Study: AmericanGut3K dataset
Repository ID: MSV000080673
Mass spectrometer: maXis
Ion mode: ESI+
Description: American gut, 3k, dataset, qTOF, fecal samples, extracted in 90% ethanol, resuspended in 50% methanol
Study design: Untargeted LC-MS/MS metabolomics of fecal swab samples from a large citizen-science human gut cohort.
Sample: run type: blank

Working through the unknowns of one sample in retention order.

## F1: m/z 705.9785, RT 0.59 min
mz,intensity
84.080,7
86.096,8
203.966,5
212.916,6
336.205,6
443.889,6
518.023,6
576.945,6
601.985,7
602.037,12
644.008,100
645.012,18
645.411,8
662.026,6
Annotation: Low-mass fragments fit 86.096 C5H12N+, 84.080 C5H10N+. Formula: undetermined. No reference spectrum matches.

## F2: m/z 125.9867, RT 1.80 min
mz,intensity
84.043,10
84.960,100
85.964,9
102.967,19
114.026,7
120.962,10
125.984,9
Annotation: Likely calcium adduct ion: CaC3H4NO2+. This scan alone may not settle the call. Estimated probability 0.83.

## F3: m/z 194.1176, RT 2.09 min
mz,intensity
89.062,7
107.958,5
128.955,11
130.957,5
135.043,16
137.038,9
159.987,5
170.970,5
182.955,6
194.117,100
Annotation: Tentative composition C11H16NO2+.

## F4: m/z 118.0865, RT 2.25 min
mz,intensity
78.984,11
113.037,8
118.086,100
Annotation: Tentative composition C5H12NO2+. This scan alone may not settle the call.

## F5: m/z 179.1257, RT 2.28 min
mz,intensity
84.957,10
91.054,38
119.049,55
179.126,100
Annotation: Tentative composition C11H16NO+. What was isolated is the M+1 isotope of that ion. Estimated probability 0.86.

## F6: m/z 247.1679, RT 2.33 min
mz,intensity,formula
123.082,13,
124.087,100,C6H10N3+
125.091,10,
148.088,9,
158.084,10,
187.983,8,
189.114,9,
190.958,6,
199.997,8,
204.050,6,
207.910,11,
229.135,7,
236.024,10,
247.169,16,
Annotation: Tentative composition C12H19N6+. This scan alone may not settle the call. Estimated probability 0.64.

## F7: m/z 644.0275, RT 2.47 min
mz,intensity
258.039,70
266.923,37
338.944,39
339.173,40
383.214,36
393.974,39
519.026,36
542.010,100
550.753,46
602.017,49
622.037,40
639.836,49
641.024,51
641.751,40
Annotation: Tentative composition C28H15NNaO16+.

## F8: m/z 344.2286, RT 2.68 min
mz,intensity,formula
89.060,6,C4H9O2+
96.017,6,
133.086,38,C6H13O3+
157.017,6,
163.932,7,
177.111,18,C8H17O4+
195.121,9,C8H19O5+
224.928,7,
283.098,8,
317.196,6,
327.201,100,C14H31O8+ loss of NH3
328.201,17,
342.138,10,
344.230,11,C14H34NO8+ precursor
Annotation: Tentative composition C14H34NO8+. The call may need more than this one scan. Estimated probability 0.54.
Ranked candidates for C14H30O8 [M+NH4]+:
  0.42 heptaethylene glycol, OCCOCCOCCOCCOCCOCCOCCO
  0.58 not listed

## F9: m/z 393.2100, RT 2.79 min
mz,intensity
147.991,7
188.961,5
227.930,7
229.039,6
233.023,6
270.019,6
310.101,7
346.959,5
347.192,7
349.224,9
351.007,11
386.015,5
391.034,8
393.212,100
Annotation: Ion formula C16H34NaO9+; adduct and structure open. This ion alone may not settle the call.

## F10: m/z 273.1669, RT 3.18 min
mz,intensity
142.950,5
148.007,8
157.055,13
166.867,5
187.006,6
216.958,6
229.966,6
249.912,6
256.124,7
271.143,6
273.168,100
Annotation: Tentative composition C12H26NaO5+. This scan alone may not settle the call.

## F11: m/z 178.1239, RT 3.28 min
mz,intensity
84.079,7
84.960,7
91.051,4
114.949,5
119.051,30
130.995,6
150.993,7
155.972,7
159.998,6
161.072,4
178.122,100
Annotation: Ion formula C11H16NO+; adduct and structure open. This scan alone may not settle the call.

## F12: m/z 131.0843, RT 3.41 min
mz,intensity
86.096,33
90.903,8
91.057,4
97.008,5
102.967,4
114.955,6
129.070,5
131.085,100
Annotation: Low-mass fragments fit 129.070 C10H9+. Formula: undetermined. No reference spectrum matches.

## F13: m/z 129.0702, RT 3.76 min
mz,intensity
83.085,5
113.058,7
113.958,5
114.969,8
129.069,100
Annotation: Tentative composition C10H9+.

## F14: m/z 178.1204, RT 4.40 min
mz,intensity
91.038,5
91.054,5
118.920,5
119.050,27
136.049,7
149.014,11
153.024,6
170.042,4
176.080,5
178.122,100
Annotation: Formula: undetermined. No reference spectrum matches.

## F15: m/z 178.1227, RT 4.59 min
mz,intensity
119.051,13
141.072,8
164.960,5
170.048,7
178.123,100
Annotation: Tentative composition C11H16NO+.

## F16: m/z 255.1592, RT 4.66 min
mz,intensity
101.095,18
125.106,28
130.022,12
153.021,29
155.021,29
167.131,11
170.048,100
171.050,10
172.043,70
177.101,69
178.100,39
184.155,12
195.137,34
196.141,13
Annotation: Tentative composition C14H23O4+. This scan alone may not settle the call. Much of the strong signal is not assigned to this ion.

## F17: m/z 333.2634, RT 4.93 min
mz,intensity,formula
81.070,17,C6H9+
109.102,9,C8H13+
113.094,8,
121.101,7,C9H13+
123.119,6,
127.113,11,
133.100,6,
151.113,6,
169.126,6,
187.134,7,
201.147,8,C11H21O3+
279.232,100,C18H31O2+ loss of 3 H2O
280.235,19,
297.241,21,C18H33O3+ loss of 2 H2O
Annotation: Tentative composition C18H37O5+. This scan alone may not settle the call. Estimated probability 0.81.

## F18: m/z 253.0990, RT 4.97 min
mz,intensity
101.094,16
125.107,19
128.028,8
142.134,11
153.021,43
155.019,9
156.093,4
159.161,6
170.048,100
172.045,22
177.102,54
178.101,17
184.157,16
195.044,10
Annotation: Low-mass fragments fit 125.107 C7H13N2+. Formula: undetermined. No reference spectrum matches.

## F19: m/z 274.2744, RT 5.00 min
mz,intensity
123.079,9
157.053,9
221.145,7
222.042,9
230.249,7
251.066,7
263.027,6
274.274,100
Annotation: Tentative composition C16H36NO2+.

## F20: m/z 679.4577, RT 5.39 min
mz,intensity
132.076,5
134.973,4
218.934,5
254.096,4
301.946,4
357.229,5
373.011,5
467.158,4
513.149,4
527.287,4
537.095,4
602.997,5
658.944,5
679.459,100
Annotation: Tentative composition C33H68NaO12+. This ion alone may not settle the call.

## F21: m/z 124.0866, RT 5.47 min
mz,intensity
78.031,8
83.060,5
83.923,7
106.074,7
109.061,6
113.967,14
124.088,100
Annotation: Tentative composition C6H10N3+.

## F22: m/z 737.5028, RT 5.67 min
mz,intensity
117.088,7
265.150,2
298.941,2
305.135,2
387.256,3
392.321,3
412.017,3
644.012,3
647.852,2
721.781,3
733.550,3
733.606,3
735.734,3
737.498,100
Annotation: Tentative composition C36H74NaO13+. This ion alone may not settle the call.

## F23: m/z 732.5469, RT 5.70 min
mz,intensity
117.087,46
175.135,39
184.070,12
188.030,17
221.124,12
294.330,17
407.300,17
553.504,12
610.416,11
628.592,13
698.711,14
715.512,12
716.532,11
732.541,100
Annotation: Tentative composition C36H78NO13+. This scan alone may not settle the call.

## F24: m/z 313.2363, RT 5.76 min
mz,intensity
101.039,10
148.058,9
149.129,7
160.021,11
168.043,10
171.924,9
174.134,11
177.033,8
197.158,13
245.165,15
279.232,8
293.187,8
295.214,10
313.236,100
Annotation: Tentative composition C18H33O4+. This scan alone may not settle the call.

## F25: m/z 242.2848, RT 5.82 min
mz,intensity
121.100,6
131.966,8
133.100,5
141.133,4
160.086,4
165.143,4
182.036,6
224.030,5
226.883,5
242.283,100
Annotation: Tentative composition C16H36N+.

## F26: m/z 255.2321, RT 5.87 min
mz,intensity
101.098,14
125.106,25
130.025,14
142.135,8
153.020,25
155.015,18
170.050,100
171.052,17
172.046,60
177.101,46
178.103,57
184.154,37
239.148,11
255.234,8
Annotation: Ion formula C16H31O2+; adduct and structure open. This scan alone may not settle the call. Much of the strong signal is not assigned to this ion.

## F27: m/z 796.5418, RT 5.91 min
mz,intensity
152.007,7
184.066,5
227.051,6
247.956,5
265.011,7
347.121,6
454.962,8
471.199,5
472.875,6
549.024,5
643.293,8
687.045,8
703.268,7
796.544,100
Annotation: Tentative composition C42H80NNaO9P+. This ion alone may not settle the call.

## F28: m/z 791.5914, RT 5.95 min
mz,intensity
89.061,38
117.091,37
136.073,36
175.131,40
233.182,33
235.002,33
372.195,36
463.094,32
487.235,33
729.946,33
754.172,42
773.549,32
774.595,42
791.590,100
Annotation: Tentative composition C42H84N2O9P+. This scan alone may not settle the call.

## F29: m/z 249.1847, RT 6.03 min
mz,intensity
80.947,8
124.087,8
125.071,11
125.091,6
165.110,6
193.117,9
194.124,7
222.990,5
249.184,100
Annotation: Tentative composition C16H25O2+. This scan alone may not settle the call.
